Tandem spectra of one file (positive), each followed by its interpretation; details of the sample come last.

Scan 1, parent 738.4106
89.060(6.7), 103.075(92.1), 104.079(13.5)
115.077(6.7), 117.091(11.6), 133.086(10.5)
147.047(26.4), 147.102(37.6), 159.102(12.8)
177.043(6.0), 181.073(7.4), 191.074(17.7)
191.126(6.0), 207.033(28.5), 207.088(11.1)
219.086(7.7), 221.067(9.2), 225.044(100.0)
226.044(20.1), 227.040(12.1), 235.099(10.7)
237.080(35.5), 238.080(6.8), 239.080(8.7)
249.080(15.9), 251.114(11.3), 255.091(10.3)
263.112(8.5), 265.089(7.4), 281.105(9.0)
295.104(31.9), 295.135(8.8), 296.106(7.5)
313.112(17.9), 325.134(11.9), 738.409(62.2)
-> Low-mass fragments fit 115.077 C6H11O2+, 89.060 C4H9O2+. No formula scored well. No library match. RT = 533 s

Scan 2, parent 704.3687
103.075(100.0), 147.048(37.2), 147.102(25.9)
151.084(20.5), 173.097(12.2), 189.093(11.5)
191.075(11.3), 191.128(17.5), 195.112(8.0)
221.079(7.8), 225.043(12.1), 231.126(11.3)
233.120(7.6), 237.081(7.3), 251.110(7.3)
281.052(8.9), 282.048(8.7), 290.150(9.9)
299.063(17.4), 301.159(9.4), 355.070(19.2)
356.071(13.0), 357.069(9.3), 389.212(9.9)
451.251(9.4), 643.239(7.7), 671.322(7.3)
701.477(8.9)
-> Tentative formulas, best first: C34H58NO12S+ 0.09. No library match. RT = 563 s

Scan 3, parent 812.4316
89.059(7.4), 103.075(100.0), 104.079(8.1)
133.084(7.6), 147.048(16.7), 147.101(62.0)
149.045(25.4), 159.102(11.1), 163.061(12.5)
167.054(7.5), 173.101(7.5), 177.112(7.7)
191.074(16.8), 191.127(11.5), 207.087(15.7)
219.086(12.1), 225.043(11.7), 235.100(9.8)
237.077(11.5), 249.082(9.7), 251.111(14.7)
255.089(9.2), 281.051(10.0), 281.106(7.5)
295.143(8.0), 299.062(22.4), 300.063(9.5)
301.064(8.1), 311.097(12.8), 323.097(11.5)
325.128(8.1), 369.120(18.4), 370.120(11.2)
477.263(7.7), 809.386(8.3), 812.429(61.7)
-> Low-mass fragments fit 89.059 C4H9O2+. No formula scored well. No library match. RT = 575 s

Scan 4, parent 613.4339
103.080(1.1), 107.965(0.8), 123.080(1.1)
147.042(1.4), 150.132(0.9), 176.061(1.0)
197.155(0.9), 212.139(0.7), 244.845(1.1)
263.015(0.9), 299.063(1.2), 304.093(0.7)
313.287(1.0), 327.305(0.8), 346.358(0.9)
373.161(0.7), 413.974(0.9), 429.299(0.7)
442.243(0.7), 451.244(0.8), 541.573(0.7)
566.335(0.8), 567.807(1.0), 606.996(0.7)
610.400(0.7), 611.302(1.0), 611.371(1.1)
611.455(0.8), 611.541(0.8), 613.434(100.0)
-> Ion formula probably C38H58N2NaO3+. This ion alone may not settle the call. RT = 600 s

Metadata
Instrument: maXis
Run type: blank
Method: C18 reversed phase, positive mode, LC-MS/MS, maXis Impact
Title: Swab background analysis of catchall buccal swabs
Tags: Swab background
